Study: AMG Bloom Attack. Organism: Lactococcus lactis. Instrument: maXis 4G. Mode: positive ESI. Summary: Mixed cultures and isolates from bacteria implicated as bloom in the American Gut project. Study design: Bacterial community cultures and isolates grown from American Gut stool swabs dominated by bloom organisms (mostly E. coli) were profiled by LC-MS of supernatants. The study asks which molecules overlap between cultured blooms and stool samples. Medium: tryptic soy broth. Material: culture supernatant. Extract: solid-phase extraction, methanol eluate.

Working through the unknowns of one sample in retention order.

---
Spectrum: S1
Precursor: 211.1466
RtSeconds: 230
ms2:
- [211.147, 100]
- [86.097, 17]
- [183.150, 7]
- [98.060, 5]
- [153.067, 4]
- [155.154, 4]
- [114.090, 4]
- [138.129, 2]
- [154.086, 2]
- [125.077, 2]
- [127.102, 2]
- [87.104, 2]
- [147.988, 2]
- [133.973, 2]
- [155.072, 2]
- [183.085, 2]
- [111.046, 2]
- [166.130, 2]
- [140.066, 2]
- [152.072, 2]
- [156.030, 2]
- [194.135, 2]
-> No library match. No confident formula. Mass differences fit CO to 183.150. Fragments with one fitting formula: 138.129 C9H16N+.

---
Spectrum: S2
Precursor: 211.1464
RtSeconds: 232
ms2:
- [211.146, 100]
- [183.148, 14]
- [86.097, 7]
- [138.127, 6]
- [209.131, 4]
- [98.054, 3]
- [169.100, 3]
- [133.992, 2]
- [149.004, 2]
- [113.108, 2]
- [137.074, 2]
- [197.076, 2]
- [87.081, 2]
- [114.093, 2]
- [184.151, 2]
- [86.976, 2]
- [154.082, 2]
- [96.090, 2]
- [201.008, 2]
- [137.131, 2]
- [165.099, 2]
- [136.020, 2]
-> Ion formula C11H19N2O2+; adduct and structure open. A better scan would help confirm this.

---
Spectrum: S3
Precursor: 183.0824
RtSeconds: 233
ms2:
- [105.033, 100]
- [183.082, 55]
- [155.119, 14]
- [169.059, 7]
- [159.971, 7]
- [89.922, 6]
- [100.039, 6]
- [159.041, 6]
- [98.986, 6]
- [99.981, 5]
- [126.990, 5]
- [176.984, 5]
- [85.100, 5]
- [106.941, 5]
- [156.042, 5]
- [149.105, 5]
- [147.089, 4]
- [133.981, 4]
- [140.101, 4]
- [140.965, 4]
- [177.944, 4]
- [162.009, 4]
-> Likely Benzophenone, O=C(c1ccccc1)c1ccccc1 (C13H10O, [M+H]+). A better scan would help confirm this.
Candidates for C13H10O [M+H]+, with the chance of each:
- Benzophenone, O=C(c1ccccc1)c1ccccc1: 0.83
- other: 0.17
Peak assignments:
- m/z 105.033 C7H5O+ benzoyl
- m/z 183.082 precursor
